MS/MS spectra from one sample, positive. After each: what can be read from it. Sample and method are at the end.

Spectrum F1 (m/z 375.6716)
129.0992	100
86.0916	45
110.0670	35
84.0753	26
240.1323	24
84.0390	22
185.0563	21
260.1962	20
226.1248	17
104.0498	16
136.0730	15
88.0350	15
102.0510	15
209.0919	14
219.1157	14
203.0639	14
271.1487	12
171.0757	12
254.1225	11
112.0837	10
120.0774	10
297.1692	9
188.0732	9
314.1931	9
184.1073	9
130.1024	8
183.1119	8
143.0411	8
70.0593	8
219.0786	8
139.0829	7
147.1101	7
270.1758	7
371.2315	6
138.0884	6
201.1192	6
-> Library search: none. No confident formula. Small ions: 171.0757 C7H11N2O3+, 104.0498 C7H6N+. Retention time: 3.2 min.

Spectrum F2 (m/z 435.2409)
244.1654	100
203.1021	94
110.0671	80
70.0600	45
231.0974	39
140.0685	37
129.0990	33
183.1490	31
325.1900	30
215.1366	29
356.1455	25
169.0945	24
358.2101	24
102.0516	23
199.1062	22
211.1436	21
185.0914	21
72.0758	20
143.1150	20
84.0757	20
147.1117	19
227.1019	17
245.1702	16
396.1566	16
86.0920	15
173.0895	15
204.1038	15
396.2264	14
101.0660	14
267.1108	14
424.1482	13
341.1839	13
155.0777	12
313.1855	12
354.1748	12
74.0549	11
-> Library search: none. No confident formula. Small ions: 147.1117 C6H15N2O2+. Retention time: 3.0 min.

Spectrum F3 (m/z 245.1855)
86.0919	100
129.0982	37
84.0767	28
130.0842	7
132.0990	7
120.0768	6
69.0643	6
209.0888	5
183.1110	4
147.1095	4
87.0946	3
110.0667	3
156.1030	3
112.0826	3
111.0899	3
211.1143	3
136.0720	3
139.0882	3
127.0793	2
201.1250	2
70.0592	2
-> Tentative composition C12H25N2O3+. A better scan would help confirm this. Much of the strong signal is not assigned to this ion. Retention time: 3.0 min.

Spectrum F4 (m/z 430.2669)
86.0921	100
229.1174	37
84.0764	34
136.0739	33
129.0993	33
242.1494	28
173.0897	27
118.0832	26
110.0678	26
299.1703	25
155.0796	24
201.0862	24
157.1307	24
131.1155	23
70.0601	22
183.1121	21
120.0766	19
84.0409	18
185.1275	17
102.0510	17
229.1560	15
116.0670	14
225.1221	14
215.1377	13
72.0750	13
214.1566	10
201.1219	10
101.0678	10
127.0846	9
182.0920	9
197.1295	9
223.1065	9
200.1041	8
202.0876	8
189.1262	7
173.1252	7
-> Tentative composition C19H36N5O6+. Retention time: 3.1 min.

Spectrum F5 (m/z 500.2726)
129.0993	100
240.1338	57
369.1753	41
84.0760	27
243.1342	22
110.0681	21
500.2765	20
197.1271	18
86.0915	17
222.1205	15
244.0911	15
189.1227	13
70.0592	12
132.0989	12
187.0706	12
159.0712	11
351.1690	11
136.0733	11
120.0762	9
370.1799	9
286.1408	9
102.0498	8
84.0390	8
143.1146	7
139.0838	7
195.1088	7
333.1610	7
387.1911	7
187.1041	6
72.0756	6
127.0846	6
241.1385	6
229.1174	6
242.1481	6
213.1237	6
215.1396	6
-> Tentative composition C22H38N5O8+. A better scan would help confirm this. (p = 0.60). Retention time: 3.0 min.
Fragment ions: 387.1911 C21H27N2O5+; 369.1753 C16H25N4O6+; 351.1690 C21H23N2O3+; 244.0911 C9H14N3O5+; 243.1342 C11H19N2O4+; 242.1481 C11H20N3O3+; 240.1338 C11H18N3O3+; 229.1174 C10H17N2O4+; 215.1396 C10H19N2O3+; 213.1237 C10H17N2O3+; 197.1271 C10H17N2O2+; 195.1088 C5H15N4O4+; 189.1227 C8H17N2O3+; 187.0706 C7H11N2O4+

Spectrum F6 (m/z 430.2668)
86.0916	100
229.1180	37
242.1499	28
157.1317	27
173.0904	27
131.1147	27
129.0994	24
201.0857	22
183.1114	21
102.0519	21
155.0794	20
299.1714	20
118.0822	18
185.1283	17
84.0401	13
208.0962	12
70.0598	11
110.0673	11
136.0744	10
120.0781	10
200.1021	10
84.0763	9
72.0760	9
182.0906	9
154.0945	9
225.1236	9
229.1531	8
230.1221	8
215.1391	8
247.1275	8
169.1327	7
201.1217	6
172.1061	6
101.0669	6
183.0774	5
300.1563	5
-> Tentative composition C19H36N5O6+. (p = 0.53). Retention time: 3.1 min.
Fragment ions: 299.1714 C13H23N4O4+; 247.1275 C10H19N2O5+; 242.1499 C11H20N3O3+; 229.1180 C10H17N2O4+; 225.1236 C11H17N2O3+; 215.1391 C10H19N2O3+; 208.0962 C11H14NO3+; 201.0857 C8H13N2O4+; 200.1021 C8H14N3O3+; 185.1283 C9H17N2O2+; 169.1327 C9H17N2O+; 155.0794 C5H9N5O+•

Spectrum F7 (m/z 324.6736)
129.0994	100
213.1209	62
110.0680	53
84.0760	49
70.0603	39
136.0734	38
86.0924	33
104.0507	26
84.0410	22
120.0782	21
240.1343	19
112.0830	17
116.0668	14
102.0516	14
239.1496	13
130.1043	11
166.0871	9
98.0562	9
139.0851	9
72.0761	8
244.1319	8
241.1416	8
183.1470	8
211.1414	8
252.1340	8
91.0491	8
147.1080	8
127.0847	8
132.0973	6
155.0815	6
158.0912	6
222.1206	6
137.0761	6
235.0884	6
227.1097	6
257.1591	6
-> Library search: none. No confident formula. Retention time: 2.9 min.

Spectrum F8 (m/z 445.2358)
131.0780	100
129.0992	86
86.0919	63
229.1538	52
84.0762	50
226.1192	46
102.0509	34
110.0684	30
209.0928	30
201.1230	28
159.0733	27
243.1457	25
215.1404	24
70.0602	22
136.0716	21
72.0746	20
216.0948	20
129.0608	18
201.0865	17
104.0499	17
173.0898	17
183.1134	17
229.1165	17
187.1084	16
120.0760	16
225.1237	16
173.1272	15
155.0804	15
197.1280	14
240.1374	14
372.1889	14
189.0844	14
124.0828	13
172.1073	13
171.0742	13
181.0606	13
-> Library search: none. No confident formula. Small ions: 172.1073 C7H14N3O2+, 104.0499 C7H6N+. Retention time: 3.1 min.

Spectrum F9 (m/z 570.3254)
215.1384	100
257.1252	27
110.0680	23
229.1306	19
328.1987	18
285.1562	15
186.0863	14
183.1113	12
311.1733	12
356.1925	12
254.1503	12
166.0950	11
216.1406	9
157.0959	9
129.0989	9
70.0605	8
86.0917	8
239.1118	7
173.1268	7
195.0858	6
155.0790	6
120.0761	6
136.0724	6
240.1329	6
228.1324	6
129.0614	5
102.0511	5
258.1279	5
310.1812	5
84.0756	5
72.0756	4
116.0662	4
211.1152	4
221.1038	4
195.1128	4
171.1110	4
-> Tentative composition C25H44N7O8+. This spectrum alone may not be enough to confirm it. (p = 0.61). Retention time: 3.2 min.
Fragment ions: 356.1925 C15H26N5O5+; 254.1503 C12H20N3O3+; 240.1329 C11H18N3O3+; 239.1118 C9H19O7+; 215.1384 C10H19N2O3+; 195.0858 C7H15O6+; 186.0863 C7H12N3O3+

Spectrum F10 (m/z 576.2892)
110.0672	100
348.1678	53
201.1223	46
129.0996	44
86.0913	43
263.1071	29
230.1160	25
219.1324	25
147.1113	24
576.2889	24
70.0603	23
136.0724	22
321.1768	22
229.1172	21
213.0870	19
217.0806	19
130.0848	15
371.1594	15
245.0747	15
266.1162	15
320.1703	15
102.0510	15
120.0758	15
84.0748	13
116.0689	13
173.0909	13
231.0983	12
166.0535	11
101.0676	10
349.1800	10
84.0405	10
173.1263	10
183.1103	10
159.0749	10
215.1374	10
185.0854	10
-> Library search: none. No confident formula. Small ions: 173.0909 C7H13N2O3+. Retention time: 3.1 min.

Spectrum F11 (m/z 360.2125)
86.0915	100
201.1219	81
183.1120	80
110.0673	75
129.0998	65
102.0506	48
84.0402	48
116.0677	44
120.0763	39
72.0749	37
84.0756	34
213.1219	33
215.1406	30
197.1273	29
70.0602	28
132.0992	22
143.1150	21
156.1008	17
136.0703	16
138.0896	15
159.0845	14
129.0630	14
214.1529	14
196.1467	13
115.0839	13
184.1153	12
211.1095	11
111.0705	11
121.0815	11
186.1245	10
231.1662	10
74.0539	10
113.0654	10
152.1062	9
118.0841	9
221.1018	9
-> Tentative composition C16H30N3O6+. A better scan would help confirm this. Retention time: 3.2 min.

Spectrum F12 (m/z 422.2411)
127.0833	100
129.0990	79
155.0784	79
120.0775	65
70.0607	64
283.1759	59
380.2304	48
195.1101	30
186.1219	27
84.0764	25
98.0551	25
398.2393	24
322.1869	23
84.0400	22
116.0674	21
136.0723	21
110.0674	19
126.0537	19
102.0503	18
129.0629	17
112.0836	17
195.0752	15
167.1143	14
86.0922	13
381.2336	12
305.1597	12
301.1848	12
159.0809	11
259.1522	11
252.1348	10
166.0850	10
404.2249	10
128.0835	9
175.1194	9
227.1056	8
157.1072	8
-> Ion C20H32N5O5+, likely [M+H]+ of C20H31N5O5; structure open. Retention time: 3.0 min.

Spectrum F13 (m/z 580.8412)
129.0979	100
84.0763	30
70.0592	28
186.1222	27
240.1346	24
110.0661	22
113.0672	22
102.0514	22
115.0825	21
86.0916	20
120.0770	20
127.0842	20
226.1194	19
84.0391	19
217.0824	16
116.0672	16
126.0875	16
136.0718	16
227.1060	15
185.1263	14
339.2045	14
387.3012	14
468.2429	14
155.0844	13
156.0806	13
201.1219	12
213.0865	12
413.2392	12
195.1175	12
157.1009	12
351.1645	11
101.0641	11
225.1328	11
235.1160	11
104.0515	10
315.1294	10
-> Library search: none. No confident formula. Small ions: 157.1009 C12H13+, 156.0806 C11H10N+, 155.0844 C12H11+. Retention time: 3.1 min.

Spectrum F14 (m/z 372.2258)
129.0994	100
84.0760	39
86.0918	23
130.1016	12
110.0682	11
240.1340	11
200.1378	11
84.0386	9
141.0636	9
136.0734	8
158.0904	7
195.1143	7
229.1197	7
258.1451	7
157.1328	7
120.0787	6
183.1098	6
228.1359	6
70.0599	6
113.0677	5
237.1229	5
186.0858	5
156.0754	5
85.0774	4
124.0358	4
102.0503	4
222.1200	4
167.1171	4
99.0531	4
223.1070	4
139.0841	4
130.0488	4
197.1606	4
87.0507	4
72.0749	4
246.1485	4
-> Tentative composition C15H34NO9+. This spectrum alone may not be enough to confirm it. Retention time: 3.0 min.

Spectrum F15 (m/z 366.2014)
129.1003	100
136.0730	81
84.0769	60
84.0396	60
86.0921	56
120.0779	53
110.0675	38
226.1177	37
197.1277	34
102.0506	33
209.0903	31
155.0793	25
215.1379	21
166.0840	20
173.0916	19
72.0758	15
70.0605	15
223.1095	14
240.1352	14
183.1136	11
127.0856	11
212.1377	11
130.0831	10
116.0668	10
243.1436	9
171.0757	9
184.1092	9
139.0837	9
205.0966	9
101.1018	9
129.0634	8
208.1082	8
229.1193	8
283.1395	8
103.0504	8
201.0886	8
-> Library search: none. No confident formula. Small ions: 173.0916 C7H13N2O3+, 171.0757 C7H11N2O3+. Retention time: 2.9 min.

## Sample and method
Sample origin: Homo sapiens
Instrument: maXis
This injection: extract: ethyl acetate and methanol; method: Bruker maXis Impact II, C18 reversed-phase LC-MS/MS; clinical group: cystic fibrosis; material: sputum
Data set: Longitudinal CF Sputum Samples
